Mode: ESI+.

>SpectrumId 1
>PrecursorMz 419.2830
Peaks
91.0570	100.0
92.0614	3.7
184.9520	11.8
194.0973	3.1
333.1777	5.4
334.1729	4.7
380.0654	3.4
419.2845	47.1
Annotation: Tentative composition C25H39O5+. A better scan would help confirm this. Some main peaks are unassigned, so the spectrum may be mixed. Retention 6.9 min.

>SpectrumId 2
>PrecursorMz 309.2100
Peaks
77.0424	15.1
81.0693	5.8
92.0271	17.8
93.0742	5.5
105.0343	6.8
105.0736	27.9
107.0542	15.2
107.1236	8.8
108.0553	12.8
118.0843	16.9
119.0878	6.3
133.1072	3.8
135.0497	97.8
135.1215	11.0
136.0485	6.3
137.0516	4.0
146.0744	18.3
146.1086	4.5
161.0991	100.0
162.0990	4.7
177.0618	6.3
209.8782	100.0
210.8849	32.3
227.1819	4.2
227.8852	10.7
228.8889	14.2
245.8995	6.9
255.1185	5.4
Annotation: Tentative composition C18H29O4+. This spectrum alone may not be enough to confirm it. Some main peaks are unassigned, so the spectrum may be mixed. Retention 7.9 min.

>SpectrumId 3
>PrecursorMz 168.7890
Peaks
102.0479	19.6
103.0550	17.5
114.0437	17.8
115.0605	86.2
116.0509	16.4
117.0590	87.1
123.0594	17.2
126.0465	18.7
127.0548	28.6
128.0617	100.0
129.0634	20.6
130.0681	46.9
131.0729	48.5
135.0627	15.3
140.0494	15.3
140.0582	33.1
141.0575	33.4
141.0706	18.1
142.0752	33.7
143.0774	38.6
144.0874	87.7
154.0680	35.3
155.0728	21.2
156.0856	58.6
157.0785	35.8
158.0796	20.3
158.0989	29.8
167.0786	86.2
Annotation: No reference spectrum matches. No confident formula. Retention 9.2 min.

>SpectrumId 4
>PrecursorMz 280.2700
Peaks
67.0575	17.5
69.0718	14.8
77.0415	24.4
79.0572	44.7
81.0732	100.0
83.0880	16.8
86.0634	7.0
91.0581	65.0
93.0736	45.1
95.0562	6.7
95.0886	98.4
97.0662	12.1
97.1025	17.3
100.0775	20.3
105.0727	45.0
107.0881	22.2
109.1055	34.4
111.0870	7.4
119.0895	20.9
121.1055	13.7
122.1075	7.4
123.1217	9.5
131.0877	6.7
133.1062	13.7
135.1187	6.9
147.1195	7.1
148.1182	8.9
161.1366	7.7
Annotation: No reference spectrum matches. No confident formula. Retention 8.0 min.

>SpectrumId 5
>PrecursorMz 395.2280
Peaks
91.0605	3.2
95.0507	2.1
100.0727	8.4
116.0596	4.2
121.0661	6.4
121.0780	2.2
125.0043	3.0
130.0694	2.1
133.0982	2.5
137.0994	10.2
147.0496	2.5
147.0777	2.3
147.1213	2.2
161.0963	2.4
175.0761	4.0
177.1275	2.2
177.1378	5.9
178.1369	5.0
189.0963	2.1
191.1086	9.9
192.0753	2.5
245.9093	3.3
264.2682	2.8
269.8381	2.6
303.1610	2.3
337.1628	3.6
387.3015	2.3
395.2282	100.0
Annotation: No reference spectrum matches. No confident formula. By mass alone: 147.0777 C5H11N2O3+, 133.0982 C5H13N2O2+, 121.0661 C8H9O+. Retention 7.5 min.

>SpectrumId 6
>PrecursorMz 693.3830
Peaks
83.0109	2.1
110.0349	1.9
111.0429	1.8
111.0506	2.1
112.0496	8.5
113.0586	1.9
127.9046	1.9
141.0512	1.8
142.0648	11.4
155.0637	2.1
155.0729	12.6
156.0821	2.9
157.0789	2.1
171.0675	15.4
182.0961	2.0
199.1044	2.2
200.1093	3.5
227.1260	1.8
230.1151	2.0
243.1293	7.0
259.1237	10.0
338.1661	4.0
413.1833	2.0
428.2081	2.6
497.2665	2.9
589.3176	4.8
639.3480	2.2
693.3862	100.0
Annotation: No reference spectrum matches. No confident formula. Losses from the precursor: 3 H2O to 639.3480. By mass alone: 156.0821 C11H10N+, 110.0349 C4H4N3O+. Retention 8.3 min.

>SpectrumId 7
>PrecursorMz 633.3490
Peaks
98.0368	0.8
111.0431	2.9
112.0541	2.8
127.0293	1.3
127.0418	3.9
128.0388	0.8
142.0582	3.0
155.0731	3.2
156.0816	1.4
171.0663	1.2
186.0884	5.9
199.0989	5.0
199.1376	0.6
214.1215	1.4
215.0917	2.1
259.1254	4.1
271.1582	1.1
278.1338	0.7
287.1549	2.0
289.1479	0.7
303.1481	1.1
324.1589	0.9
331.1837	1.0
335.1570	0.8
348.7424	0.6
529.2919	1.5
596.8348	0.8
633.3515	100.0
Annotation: Tentative composition C39H45N4O4+. Retention 6.0 min.
Peak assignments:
- 633.3515: precursor
- 335.1570: C24H19N2+
- 331.1837: C22H23N2O+
- 324.1589: C18H20N4O2+•
- 303.1481: C15H19N4O3+
- 287.1549: C20H19N2+
- 271.1582: C15H19N4O+
- 259.1254: C18H15N2+
- 215.0917: C8H13N3O4+•
- 199.1376: C14H17N+•
- 186.0884: C7H12N3O3+
- 171.0663: C8H11O4+
- 156.0816: C11H10N+
- 155.0731: C11H9N+•
- 127.0418: C9H5N+•
- 111.0431: C4H5N3O+•

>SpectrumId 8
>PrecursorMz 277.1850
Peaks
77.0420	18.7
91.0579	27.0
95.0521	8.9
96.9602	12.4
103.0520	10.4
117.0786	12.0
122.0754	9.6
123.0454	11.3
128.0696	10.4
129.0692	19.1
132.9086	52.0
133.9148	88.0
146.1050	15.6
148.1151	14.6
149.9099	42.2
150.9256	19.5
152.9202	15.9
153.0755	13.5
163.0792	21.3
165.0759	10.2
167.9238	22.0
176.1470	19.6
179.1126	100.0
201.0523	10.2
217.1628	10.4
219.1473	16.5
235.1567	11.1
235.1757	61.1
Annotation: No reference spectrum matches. No confident formula. Losses from the precursor: C2H4O2 to 217.1628. Retention 6.1 min.

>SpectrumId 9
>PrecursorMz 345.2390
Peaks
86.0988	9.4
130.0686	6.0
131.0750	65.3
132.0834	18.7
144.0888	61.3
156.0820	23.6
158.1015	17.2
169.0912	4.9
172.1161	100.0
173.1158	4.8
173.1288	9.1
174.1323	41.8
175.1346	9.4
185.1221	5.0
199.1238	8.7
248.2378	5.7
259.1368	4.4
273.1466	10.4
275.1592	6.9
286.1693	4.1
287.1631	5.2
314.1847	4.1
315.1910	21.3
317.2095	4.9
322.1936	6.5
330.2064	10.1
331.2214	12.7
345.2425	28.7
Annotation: Tentative composition C21H33N2S+. Retention 8.9 min.
Peak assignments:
- 331.2214: C20H31N2S+ (CH2 lost)
- 315.1910: C19H27N2S+ (C2H6 lost)
- 275.1592: C16H23N2S+ (C5H10 lost)
- 199.1238: C13H15N2+ (C8H18S lost)
- 174.1323: C9H20NS+ (C12H13N lost)
- 172.1161: C9H18NS+ (C12H15N lost)
- 158.1015: C8H16NS+ (C13H17N lost)
- 156.0820: C11H10N+ (C10H23NS lost)
- 130.0686: C6H12NS+

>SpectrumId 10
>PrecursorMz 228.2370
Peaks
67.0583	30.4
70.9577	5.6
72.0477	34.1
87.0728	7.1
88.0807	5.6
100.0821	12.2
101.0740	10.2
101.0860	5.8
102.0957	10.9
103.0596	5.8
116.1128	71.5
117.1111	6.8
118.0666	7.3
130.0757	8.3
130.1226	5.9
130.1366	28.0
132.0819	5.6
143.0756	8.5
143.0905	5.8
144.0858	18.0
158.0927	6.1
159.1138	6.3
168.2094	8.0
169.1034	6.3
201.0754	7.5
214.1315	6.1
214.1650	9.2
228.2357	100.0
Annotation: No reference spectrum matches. No confident formula. Retention 6.9 min.

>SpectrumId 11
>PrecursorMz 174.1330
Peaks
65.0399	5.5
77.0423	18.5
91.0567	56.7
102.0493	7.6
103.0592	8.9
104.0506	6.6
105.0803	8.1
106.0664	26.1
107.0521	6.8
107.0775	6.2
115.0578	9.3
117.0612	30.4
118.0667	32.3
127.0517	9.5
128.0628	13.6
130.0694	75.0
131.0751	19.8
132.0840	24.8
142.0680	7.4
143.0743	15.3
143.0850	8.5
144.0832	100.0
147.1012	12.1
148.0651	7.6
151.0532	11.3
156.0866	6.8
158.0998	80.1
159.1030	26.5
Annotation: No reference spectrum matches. No confident formula. Retention 7.4 min.

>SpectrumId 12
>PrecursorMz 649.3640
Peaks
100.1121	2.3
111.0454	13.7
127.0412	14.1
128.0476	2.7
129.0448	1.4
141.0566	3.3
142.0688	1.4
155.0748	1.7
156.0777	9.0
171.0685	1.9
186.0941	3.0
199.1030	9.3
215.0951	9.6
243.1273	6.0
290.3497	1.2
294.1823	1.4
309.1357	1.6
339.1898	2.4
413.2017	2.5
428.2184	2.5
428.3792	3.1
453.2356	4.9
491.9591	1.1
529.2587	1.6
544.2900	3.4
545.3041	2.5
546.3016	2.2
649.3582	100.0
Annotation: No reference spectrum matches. No confident formula. By mass alone: 156.0777 C6H10N3O2+, 111.0454 C6H7O2+, 100.1121 C6H14N+. Retention 8.3 min.

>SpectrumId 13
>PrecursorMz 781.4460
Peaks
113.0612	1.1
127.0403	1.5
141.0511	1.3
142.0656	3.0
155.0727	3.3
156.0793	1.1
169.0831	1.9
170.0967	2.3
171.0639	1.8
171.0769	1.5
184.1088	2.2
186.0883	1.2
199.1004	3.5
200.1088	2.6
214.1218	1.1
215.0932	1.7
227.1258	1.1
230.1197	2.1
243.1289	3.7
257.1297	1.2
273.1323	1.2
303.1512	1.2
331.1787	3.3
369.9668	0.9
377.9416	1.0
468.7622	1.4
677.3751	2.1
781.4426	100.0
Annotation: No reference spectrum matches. No confident formula. By mass alone: 171.0769 C7H11N2O3+, 142.0656 C10H8N+, 127.0403 C6H7O3+, 113.0612 C6H9O2+. Retention 8.0 min.

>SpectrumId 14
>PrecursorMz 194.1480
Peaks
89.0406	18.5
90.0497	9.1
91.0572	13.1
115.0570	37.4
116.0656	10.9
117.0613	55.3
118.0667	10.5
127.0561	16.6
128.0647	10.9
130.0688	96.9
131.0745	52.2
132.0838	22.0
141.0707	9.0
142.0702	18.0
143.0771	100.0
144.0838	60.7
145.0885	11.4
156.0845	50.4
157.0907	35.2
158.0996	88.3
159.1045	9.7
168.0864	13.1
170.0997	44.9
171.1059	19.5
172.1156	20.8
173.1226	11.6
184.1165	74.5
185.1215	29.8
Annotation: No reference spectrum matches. No confident formula. Retention 8.9 min.

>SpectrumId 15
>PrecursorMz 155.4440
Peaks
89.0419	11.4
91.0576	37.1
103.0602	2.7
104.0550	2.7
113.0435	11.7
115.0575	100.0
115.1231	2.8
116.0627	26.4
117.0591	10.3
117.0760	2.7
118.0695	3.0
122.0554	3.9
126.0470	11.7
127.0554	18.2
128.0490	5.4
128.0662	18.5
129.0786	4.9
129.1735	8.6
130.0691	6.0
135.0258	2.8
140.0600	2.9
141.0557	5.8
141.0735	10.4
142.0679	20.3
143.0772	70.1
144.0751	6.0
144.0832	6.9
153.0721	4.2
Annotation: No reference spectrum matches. No confident formula. Retention 7.3 min.

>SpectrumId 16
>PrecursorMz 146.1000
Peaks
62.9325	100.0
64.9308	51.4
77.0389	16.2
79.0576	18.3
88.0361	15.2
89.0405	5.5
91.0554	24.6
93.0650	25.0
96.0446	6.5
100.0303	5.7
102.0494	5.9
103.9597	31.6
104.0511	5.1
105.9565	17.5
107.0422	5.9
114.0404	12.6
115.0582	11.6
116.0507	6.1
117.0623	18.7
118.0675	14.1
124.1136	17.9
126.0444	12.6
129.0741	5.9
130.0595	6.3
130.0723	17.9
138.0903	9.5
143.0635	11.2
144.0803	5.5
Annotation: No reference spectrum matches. No confident formula. Losses from the precursor: C2H4 to 118.0675, CH5N to 115.0582. Retention 5.8 min.

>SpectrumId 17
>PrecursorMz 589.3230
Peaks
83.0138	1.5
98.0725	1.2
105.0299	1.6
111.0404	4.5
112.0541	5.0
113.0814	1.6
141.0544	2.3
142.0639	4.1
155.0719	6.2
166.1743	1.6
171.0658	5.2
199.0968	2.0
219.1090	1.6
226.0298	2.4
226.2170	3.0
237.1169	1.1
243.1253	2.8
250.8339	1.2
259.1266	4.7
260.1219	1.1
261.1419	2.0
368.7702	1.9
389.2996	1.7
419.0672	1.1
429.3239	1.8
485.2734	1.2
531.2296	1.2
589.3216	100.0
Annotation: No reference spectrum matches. No confident formula. By mass alone: 155.0719 C8H11O3+, 83.0138 C4H3O2+. Retention 6.2 min.

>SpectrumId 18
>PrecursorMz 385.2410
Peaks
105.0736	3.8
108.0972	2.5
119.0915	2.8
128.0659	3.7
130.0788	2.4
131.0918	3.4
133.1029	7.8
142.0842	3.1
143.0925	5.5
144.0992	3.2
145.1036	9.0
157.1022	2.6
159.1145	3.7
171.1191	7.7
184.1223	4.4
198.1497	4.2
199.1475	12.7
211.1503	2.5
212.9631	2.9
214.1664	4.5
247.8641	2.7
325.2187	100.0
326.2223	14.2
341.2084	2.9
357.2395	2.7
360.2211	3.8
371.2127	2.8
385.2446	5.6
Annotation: Tentative composition C24H33O4+. Retention 6.9 min.
Peak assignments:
- 385.2446: precursor
- 325.2187: C22H29O2+ (C2H4O2 lost)
- 133.1029: C10H13+

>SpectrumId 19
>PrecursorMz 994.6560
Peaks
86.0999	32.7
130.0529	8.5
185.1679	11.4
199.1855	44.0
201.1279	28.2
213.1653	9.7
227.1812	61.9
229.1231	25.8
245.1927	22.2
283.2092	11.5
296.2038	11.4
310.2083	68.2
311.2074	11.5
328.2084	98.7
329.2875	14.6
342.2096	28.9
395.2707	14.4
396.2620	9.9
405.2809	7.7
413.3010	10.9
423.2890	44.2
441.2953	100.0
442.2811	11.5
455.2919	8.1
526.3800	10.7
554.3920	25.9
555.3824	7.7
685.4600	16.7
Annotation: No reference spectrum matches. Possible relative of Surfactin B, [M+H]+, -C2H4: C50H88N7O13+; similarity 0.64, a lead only. No confident formula. Retention 8.8 min.

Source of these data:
Organism or sample type: Bacillus velezensis
Mass spectrometer: Xevo G2 Q-Tof
Preparation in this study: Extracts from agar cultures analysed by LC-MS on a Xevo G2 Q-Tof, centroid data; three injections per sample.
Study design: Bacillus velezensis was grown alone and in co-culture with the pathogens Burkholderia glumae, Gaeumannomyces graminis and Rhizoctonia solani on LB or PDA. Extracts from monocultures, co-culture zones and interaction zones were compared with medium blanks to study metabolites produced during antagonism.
Medium: PDA
Treatment: monoculture (no co-culture partner)
Data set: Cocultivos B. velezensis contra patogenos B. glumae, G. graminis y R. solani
Tags: coculture
Accession: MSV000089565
